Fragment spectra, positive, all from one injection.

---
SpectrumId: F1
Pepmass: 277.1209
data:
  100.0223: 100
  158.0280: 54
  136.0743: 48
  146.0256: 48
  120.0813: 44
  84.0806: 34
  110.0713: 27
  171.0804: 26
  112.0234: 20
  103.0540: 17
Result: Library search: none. Formula: undetermined. Low-mass fragments fit 120.0813 C8H10N+, 103.0540 C8H7+, 84.0806 C5H10N+. Commonly read as 120.0813 (phenylalanine immonium), 84.0806 (lysine or pipecolate immonium), though other structures fit. Retention time: 127 s.

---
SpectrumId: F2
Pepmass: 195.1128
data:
  98.0597: 100  # C5H8NO+
  135.0443: 65  # C8H7O2+
  195.1134: 49  # C10H15N2O2+ (precursor)
  107.0488: 27  # C7H7O+
  84.0803: 14  # C5H10N+
  124.1155: 12
  120.0795: 12
  103.0557: 8
  152.9279: 4
  128.9636: 4
Result: Ion formula C10H15N2O2+; adduct and structure open. This scan alone may not settle the call. Retention time: 128 s.

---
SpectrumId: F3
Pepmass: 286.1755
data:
  127.0863: 100  # C6H11N2O+
  129.1019: 37  # C6H13N2O+
  110.0709: 34  # C5H8N3+
  229.1558: 30  # C11H21N2O3+
  155.0833: 21
  86.0965: 21  # C5H12N+
  154.0699: 18
  169.0267: 14
  84.0830: 14
  131.0933: 11
Result: Likely formula C13H23N3O4 ([M+H]+, ion C13H24N3O4+). Retention time: 129 s.
Possible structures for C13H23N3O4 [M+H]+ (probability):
  Gly-Pro-Ile, CCC(C)C(NC(=O)C1CCCN1C(=O)CN)C(=O)O, p=0.10
  Gly-Pro-Leu, CC(C)CC(NC(=O)C1CCCN1C(=O)CN)C(=O)O, p=0.04
  none of these, p=0.86

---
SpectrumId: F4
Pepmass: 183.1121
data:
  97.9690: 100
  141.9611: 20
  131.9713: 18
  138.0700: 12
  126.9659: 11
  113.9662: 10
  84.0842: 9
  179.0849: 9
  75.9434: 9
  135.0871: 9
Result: Tentative composition C9H15N2O2+. This scan alone may not settle the call. Much of the strong signal is not assigned to this ion. Retention time: 130 s.

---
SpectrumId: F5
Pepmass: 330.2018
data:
  86.0967: 100  # C5H12N+
  110.0719: 77  # C5H8N3+
  84.0819: 51
  217.1163: 48
  173.0882: 36
  102.0552: 30  # C4H8NO2+
  87.0558: 26  # C3H7N2O+
  187.1080: 25  # C8H15N2O3+
  115.0873: 25  # C5H11N2O+
  187.1458: 22
Result: Likely formula C15H27N3O5 ([M+H]+, ion C15H28N3O5+). This scan alone may not settle the call. Retention time: 131 s.
Possible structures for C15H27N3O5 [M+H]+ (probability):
  Ile-Pro-Thr, CCC(C)C(N)C(=O)N1CCCC1C(=O)NC(C(=O)O)C(C)O, p=0.31
  Leu-Pro-Thr, CC(C)CC(N)C(=O)N1CCCC1C(=O)NC(C(=O)O)C(C)O, p=0.11
  Ile-Thr-Pro, CCC(C)C(N)C(=O)NC(C(=O)N1CCCC1C(=O)O)C(C)O, p=0.07
  none of these, p=0.51

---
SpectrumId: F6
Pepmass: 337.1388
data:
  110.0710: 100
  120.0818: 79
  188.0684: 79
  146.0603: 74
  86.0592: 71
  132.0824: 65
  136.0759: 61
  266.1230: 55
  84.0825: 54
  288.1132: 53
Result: Tentative composition C16H21N2O6+. This scan alone may not settle the call. Retention time: 132 s.

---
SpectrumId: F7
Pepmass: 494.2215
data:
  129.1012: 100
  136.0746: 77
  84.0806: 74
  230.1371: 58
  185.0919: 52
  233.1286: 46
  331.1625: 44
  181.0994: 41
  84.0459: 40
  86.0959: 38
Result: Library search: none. Formula: undetermined. Low-mass fragments fit 86.0959 C5H12N+, 84.0806 C5H10N+. Commonly read as 86.0959 (leucine or isoleucine immonium), 84.0806 (lysine or pipecolate immonium), though other structures fit. Retention time: 132 s.

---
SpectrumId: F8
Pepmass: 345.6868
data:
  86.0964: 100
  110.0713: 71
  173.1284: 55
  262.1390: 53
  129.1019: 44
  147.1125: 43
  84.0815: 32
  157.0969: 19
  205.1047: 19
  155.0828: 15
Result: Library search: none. Formula: undetermined. Low-mass fragments fit 86.0964 C5H12N+, 84.0815 C5H10N+. Commonly read as 86.0964 (leucine or isoleucine immonium), 84.0815 (lysine or pipecolate immonium), though other structures fit. Retention time: 133 s.

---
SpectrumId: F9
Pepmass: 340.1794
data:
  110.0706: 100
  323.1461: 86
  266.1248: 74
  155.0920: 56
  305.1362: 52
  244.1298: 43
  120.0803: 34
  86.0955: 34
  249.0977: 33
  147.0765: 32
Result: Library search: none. Formula: undetermined. Low-mass fragments fit 155.0920 C6H11N4O+, 120.0803 C8H10N+, 110.0706 C5H8N3+, 86.0955 C5H12N+. Commonly read as 120.0803 (phenylalanine immonium), 110.0706 (histidine immonium), 86.0955 (leucine or isoleucine immonium), though other structures fit. Retention time: 133 s.

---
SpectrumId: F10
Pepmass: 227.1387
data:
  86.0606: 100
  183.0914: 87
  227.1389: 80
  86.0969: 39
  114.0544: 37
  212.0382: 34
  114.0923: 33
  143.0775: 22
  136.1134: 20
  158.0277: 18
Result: Ion formula C11H19N2O3+; adduct and structure open. This scan alone may not settle the call. Retention time: 149 s.

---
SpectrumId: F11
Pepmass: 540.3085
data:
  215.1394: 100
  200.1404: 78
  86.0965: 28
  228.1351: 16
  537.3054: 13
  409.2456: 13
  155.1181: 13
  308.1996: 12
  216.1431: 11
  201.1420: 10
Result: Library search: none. Formula: undetermined. Low-mass fragments fit 155.1181 C8H15N2O+, 86.0965 C5H12N+. Commonly read as 86.0965 (leucine or isoleucine immonium), though other structures fit. Retention time: 159 s.

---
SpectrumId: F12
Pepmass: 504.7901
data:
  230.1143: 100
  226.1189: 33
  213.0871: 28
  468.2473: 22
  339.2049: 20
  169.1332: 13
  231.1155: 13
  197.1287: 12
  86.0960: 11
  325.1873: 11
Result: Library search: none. Formula: undetermined. Low-mass fragments fit 86.0960 C5H12N+. Retention time: 162 s.

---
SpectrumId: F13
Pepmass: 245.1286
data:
  154.0731: 100  # C7H10N2O2+•
  120.0814: 90  # C8H10N+
  172.1132: 23
  98.0602: 14  # C5H8NO+
  245.1289: 12  # C14H17N2O2+ (precursor)
  131.0476: 12
  121.0834: 12
  86.0952: 11
  153.0668: 10
  173.1169: 7
Result: Ion formula C14H17N2O2+; adduct and structure open. This scan alone may not settle the call. Retention time: 163 s.
Possible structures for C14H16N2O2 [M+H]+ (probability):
  cyclo(L-Phe-D-Pro), O=C1NC(Cc2ccccc2)C(=O)N2CCCC12, p=0.25
  none of these, p=0.75

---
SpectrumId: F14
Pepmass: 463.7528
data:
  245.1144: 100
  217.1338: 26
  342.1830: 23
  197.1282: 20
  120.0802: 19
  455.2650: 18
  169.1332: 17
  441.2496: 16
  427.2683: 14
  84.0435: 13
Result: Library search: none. Formula: undetermined. Low-mass fragments fit 120.0802 C8H10N+, 84.0435 C4H6NO+. Commonly read as 120.0802 (phenylalanine immonium), though other structures fit. Retention time: 164 s.

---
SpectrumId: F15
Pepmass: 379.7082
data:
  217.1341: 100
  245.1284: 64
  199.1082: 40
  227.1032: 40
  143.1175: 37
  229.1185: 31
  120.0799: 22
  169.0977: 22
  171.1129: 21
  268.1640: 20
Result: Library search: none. Formula: undetermined. Low-mass fragments fit 120.0799 C8H10N+. Commonly read as 120.0799 (phenylalanine immonium), though other structures fit. Retention time: 166 s.

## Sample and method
Source: Gardnerella vaginalis
Mass spectrometer: maXis
Material: bacterial culture
Medium: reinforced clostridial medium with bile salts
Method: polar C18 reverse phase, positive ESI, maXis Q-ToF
Extract: methanol
Strain: Gardnerella vaginalis JCP8481B
Time: 72 h anaerobic incubation
Study: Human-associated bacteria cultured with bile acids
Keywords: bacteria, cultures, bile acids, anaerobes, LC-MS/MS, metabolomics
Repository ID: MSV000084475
